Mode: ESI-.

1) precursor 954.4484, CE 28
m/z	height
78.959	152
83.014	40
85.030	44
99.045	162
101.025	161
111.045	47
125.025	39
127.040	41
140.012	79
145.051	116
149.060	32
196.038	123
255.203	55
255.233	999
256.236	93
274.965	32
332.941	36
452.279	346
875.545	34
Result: Low-mass fragments fit 145.051 C6H9O4-, 101.025 C4H5O3-, 99.045 C5H7O2-. No formula scored well. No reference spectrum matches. tR 5.1 min.

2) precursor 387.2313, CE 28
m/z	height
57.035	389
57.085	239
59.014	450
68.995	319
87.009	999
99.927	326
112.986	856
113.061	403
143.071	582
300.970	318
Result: Low-mass fragments fit 143.071 C7H11O3-, 113.061 C6H9O2-, 87.009 C3H3O3-, 59.014 C2H3O2-, 57.035 C3H5O-. No formula scored well. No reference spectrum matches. tR 5.1 min.

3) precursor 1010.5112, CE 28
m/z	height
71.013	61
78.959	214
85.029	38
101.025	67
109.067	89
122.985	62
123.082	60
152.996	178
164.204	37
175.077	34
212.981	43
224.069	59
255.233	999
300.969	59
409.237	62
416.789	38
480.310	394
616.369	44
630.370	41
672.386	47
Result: Low-mass fragments fit 123.082 C8H11O-, 101.025 C4H5O3-. No formula scored well. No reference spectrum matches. tR 5.2 min.

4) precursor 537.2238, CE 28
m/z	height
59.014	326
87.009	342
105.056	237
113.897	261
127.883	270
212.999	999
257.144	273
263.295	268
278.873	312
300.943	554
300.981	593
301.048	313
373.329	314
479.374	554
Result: Low-mass fragments fit 105.056 C4H9O3-, 87.009 C3H3O3-, 59.014 C2H3O2-. No formula scored well. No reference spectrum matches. tR 5.3 min.

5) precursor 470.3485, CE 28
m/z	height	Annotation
57.035	69	C3H5O-
59.014	82	C2H3O2-
113.025	54	C5H5O3-
121.134	53
281.249	999	C18H33O2-
282.252	66
410.338	72
411.348	72	C25H47O4-
470.346	249	C26H48NO6- (precursor)
Result: Ion formula probably C26H48NO6-. This ion alone may not settle the call. Confidence 0.70. tR 5.3 min.

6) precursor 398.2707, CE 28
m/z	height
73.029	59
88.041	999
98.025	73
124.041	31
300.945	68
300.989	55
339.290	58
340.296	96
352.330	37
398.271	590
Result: Ranked ion formulas (unconfirmed): C25H36NO3- (score 0.83, explains 48%). Top candidate: [M-H]- of C25H37NO3. If C25H36NO3-: fragment formulas: 98.025 C4H4NO2-, 88.041 C3H6NO2-, 73.029 C3H5O2-. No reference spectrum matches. tR 5.3 min.

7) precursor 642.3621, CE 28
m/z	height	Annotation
57.035	47	C3H5O-
61.988	30
101.025	999	C4H5O3-
224.069	55	C7H15NO5P-
255.233	669	C16H31O2-
256.237	46
480.312	165	C23H47NO7P-
564.331	275	C27H51NO9P-
582.342	404	C27H53NO10P-
583.342	36
624.352	131	C29H55NO11P-
642.353	41
Result: Tentatively the lipid PC 20:0;O2 (C28H56NO10P, [M+HCOO]-). Confidence 0.69. tR 5.3 min.

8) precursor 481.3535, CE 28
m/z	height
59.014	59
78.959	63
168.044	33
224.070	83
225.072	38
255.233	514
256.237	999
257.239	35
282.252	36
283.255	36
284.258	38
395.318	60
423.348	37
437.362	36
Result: Ion formula probably C28H49O6-. tR 5.4 min.

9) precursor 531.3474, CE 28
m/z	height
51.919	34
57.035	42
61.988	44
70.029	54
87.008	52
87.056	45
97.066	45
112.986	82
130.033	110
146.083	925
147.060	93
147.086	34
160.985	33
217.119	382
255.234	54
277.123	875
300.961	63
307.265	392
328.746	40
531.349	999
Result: Ranked ion formulas (unconfirmed): C27H51N2O6S- (score 0.70, explains 77%). Top candidate: [M-H]- of C27H52N2O6S. If C27H51N2O6S-: assigned ions: 307.265 C20H35O2-, 255.234 C16H31O2-, 217.119 C9H17N2O4-, 147.060 C5H11N2OS-, 146.083 C6H12NO3-, 130.033 C5H8NOS-, 97.066 C6H9O-, 87.056 C3H7N2O-, 87.008 C3H3O3-, 70.029 C3H4NO-, 57.035 C3H5O-. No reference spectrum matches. tR 5.5 min.

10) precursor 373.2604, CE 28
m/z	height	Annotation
57.035	480	C3H5O-
59.014	719	C2H3O2-
61.988	206
68.007	169
69.904	176
73.029	327	C3H5O2-
87.009	999	C3H3O3-
95.050	212	C6H7O-
97.066	283	C6H9O-
99.045	391	C5H7O2-
113.061	263	C6H9O2-
129.056	261	C6H9O3-
143.072	255	C7H11O3-
163.128	198
212.980	892
300.947	234
300.981	384
Result: Ion formula probably C20H37O6-. Confidence 0.79. tR 5.5 min.

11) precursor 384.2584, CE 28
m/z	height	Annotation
57.035	17	C3H5O-
59.014	23	C2H3O2-
96.064	13
103.005	12
139.077	14
148.044	398	C5H10NO2S-
213.203	63
278.249	97	C18H32NO-
292.266	105	C19H34NO-
300.965	36
306.246	14
336.255	145	C20H34NO3-
366.311	18
384.258	999	C21H38NO3S- (precursor)
Result: Tentatively the lipid FA 16:1 amide of methionine (C21H39NO3S, [M-H]-). Confidence 0.59. tR 5.6 min.

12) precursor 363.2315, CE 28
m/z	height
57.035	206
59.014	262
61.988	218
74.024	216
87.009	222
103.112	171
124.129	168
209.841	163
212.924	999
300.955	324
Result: Low-mass fragments fit 87.009 C3H3O3-, 74.024 C2H4NO2-, 59.014 C2H3O2-, 57.035 C3H5O-. No formula scored well. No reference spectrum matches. tR 5.6 min.

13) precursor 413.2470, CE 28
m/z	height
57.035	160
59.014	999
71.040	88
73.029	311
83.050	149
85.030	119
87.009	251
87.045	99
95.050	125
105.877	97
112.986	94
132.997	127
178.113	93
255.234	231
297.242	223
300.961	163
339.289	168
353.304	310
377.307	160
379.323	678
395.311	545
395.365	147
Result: Low-mass fragments fit 87.045 C4H7O2-, 87.009 C3H3O3-, 85.030 C4H5O2-, 59.014 C2H3O2-, 57.035 C3H5O-. No formula scored well. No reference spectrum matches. tR 5.6 min.

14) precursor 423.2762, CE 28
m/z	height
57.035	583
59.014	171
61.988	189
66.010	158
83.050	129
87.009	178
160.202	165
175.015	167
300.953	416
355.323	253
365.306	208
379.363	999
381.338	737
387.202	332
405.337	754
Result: Low-mass fragments fit 87.009 C3H3O3-, 59.014 C2H3O2-, 57.035 C3H5O-. No formula scored well. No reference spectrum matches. tR 5.7 min.

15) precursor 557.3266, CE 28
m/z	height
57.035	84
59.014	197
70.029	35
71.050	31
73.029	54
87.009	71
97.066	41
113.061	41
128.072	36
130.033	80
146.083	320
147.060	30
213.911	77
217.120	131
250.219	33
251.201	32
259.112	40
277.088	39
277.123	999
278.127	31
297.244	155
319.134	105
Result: Low-mass fragments fit 146.083 C6H12NO3-, 87.009 C3H3O3-, 59.014 C2H3O2-, 57.035 C3H5O-. No formula scored well. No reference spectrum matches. The spectrum may be mixed. tR 5.8 min.

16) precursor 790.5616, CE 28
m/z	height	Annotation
78.959	203	O3P-
140.012	143	C2H7NO4P-
152.996	60	C3H6O5P-
196.039	246	C5H11NO5P-
213.112	56
239.238	129	C16H31O-
283.264	40	C18H35O2-
300.968	48
436.284	999	C21H43NO6P-
437.286	46
Result: C42H81NO10P-; most likely C41H80NO8P as [M+HCOO]-. No structure assigned. Confidence 0.77. tR 5.8 min.

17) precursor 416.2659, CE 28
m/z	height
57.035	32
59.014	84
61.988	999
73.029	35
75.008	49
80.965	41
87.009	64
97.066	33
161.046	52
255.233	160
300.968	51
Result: Ranked ion formulas (unconfirmed): C21H38NO7- (score 0.89, explains 65%). If C21H38NO7-: main product ions: 255.233 C16H31O2-, 161.046 C6H9O5-, 87.009 C3H3O3-, 75.008 C2H3O3-, 59.014 C2H3O2-. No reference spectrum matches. tR 5.8 min.

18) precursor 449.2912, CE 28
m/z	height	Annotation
57.035	869	C3H5O-
59.014	425	C2H3O2-
61.988	184
71.013	152	C3H3O2-
73.029	271	C3H5O2-
78.959	292
87.009	999	C3H3O3-
95.051	342	C6H7O-
97.066	468	C6H9O-
99.046	509	C5H7O2-
111.046	168	C6H7O2-
113.061	284	C6H9O2-
137.061	161	C8H9O2-
143.071	276	C7H11O3-
156.895	445
171.007	279
279.233	164	C18H31O2-
290.173	190
292.195	139
300.962	513
348.060	150
373.984	179
392.311	160
403.199	269
405.383	866
411.347	238
417.110	604
431.354	186
Result: Ion formula probably C26H41O6-. Confidence 0.83. tR 5.9 min.

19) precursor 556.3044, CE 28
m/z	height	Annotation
59.014	37
78.959	106	O3P-
134.986	37
152.996	83
255.233	999	C16H31O2-
256.237	54
300.066	90
556.304	462	C26H48NNaO8P- (precursor)
Result: Tentatively the lipid PE 21:1 (C26H50NO8P, [M+Na-2H]-). This ion alone may not settle the call. Confidence 0.66. tR 5.9 min.

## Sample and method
Sample origin: Mus musculus
Acquired on: Thermo Q Exactive HF hybrid Orbitrap
Study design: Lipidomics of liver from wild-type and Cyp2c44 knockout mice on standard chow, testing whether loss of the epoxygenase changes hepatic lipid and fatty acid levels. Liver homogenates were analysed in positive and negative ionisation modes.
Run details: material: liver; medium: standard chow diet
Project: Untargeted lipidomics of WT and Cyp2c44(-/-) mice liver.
